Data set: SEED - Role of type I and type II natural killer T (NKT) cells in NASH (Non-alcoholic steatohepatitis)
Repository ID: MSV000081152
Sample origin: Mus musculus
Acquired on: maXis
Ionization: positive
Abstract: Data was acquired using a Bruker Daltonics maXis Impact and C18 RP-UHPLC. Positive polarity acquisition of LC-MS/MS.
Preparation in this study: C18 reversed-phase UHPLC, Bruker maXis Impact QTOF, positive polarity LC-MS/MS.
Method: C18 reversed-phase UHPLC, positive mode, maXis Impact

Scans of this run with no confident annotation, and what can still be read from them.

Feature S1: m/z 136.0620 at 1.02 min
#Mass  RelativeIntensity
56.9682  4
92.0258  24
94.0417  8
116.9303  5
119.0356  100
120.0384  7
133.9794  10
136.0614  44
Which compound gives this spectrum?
Ion formula probably C5H6N5+. A better scan would help confirm this. Confidence 0.74.
Assigned peaks: 136.0614: C5H6N5+ (precursor) | 119.0356: C5H3N4+ loss of NH3

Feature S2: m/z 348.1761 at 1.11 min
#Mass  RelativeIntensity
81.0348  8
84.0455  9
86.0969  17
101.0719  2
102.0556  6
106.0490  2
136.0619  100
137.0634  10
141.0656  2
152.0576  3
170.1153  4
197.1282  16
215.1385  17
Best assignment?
Ion formula probably C14H26N3O7+. This spectrum alone may not be enough to confirm it.

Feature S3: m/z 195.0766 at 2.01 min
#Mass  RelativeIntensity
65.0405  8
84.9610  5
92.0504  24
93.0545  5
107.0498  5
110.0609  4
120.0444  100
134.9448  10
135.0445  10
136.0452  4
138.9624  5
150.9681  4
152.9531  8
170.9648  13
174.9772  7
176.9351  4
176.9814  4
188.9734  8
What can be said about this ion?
Ion C9H11N2O3+, likely [M+H]+ of C9H10N2O3; structure open. A better scan would help confirm this. Confidence 0.86.
Assigned peaks: 135.0445: C8H7O2+ loss of CH4N2O | 120.0444: C7H6NO+ loss of C2H5NO2 | 110.0609: C6H8NO+ loss of C3H3NO2 | 107.0498: C7H7O+ loss of C2H4N2O2 | 92.0504: C6H6N+
Possible structures for C9H10N2O3 [M+H]+ (probability): 0.26 4-Aminohippuric acid, Nc1ccc(C(=O)NCC(=O)O)cc1 | 0.04 2-Aminohippuric acid, Nc1ccccc1C(=O)NCC(=O)O | 0.70 other

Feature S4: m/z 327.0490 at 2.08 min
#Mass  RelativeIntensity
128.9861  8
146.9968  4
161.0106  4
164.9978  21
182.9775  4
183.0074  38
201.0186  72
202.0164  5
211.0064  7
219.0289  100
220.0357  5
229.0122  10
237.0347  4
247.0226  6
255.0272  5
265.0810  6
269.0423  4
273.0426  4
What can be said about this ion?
Losses from the precursor: C6H10O5 to 164.9978. Candidate ion formulas, none certain: C12H12ClN4O5+ 0.15. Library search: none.

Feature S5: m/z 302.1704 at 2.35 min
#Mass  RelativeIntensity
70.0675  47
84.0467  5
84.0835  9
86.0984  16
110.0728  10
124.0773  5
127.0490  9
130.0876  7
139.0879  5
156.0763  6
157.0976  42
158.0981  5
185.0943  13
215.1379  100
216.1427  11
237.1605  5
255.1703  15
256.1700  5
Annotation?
The ion is C13H24N3O5+. A better scan would help confirm this.

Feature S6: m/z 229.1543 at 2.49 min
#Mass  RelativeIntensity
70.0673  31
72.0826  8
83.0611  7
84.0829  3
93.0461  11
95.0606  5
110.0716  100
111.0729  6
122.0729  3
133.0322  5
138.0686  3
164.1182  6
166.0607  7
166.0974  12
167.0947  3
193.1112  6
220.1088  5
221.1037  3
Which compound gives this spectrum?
Ion formula probably C11H21N2O3+. A better scan would help confirm this.

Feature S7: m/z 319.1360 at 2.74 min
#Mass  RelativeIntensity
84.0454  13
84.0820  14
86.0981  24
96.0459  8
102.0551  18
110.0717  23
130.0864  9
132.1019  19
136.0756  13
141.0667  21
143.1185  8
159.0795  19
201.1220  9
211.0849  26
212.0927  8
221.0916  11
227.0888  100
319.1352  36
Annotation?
By mass alone: 136.0756 C8H10NO+, 132.1019 C6H14NO2+, 130.0864 C6H12NO2+, 110.0717 C5H8N3+, 102.0551 C4H8NO2+. Possible markers: 110.0717 (histidine immonium). Formula: undetermined. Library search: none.

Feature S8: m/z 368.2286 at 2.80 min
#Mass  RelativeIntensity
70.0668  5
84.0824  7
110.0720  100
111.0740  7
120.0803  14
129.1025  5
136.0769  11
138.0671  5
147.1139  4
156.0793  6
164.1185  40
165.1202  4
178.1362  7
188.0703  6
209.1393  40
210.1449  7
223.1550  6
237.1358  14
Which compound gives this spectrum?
Ion C17H30N5O4+, likely [M+H]+ of C17H29N5O4; structure open. Confidence 0.95.
Assigned peaks: 237.1358: C11H17N4O2+ | 223.1550: C11H19N4O+ | 209.1393: C10H17N4O+ | 188.0703: C11H10NO2+ | 164.1185: C9H14N3+ | 147.1139: C6H15N2O2+ | 138.0671: C6H8N3O+ | 136.0769: C8H10NO+ | 129.1025: C6H13N2O+ | 120.0803: C8H10N+ | 110.0720: C5H8N3+
Possible structures for C17H29N5O4 [M+H]+ (probability): 0.17 CCC(C)C(NC(=O)C(NC(=O)C(N)Cc1cnc[nH]1)C(C)C)C(=O)O | 0.06 CC(C)CC(NC(=O)C(NC(=O)C(N)Cc1cnc[nH]1)C(C)C)C(=O)O | 0.77 other

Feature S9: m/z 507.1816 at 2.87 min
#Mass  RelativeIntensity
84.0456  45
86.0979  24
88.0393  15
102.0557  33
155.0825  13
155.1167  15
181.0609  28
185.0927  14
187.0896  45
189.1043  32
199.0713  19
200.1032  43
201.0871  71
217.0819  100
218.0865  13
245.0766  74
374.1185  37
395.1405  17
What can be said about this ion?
By mass alone: 88.0393 C3H6NO2+. Formula: undetermined. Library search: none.

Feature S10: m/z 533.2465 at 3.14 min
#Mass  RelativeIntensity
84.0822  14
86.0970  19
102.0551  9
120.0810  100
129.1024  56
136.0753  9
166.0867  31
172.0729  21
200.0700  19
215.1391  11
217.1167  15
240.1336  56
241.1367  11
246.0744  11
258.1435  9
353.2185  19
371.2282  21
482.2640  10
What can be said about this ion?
By mass alone: 166.0867 C9H12NO2+, 129.1024 C6H13N2O+, 120.0810 C8H10N+, 102.0551 C4H8NO2+, 86.0970 C5H12N+. Possible markers: 120.0810 (phenylalanine immonium), 86.0970 (leucine or isoleucine immonium). Formula: undetermined. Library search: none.

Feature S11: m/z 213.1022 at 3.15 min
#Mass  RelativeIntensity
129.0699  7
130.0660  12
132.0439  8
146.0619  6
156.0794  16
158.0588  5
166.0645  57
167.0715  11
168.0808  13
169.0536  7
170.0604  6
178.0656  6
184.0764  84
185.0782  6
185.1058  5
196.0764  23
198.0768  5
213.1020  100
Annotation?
Losses from the precursor: NH3 to 196.0764, CH3NO to 168.0808. By mass alone: 129.0699 C10H9+. Formula: undetermined. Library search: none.

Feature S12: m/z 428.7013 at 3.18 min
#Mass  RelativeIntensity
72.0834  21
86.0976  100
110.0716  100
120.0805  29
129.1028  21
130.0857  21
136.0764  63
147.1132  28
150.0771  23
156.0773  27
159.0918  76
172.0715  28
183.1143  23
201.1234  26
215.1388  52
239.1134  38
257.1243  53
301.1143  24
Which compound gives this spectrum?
By mass alone: 172.0715 C6H10N3O3+, 159.0918 C10H11N2+, 156.0773 C6H10N3O2+, 147.1132 C6H15N2O2+, 129.1028 C6H13N2O+, 120.0805 C8H10N+, 110.0716 C5H8N3+. Possible markers: 159.0918 (tryptophan immonium), 120.0805 (phenylalanine immonium), 110.0716 (histidine immonium). Formula: undetermined. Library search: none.

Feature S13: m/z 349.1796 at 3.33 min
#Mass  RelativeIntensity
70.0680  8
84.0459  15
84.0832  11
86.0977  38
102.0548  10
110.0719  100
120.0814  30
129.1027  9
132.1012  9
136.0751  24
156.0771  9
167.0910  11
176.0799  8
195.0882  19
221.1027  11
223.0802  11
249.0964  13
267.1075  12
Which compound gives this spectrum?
By mass alone: 129.1027 C6H13N2O+, 120.0814 C8H10N+, 102.0548 C4H8NO2+. Possible markers: 120.0814 (phenylalanine immonium). Formula: undetermined. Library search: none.

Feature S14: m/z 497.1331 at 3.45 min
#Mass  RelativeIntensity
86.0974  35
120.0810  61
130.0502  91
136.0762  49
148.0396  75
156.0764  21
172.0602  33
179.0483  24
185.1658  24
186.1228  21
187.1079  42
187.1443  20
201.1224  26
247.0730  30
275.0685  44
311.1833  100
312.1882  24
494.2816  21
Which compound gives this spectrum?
Ion C20H25N4O9S+, likely [M+H]+ of C20H24N4O9S; structure open. Class: Carboxylic acids and derivatives. A better scan would help confirm this. Confidence 0.75.
Assigned peaks: 187.1443: C9H19N2O2+ | 187.1079: C8H15N2O3+ | 179.0483: C5H11N2O3S+ | 172.0602: C7H10NO4+ | 156.0764: C6H10N3O2+ | 148.0396: C8H6NO2+ | 136.0762: C8H10NO+ | 130.0502: C5H8NO3+ | 120.0810: C8H10N+ | 86.0974: C5H12N+

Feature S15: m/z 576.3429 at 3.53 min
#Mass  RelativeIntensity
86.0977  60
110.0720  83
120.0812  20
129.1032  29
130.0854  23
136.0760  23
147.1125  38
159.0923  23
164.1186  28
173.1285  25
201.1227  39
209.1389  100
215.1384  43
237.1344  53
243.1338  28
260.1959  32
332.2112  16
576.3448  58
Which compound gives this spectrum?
By mass alone: 173.1285 C8H17N2O2+, 164.1186 C9H14N3+, 159.0923 C10H11N2+, 136.0760 C8H10NO+, 120.0812 C8H10N+. Possible markers: 159.0923 (tryptophan immonium), 136.0760 (tyrosine immonium), 120.0812 (phenylalanine immonium). Formula: undetermined. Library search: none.
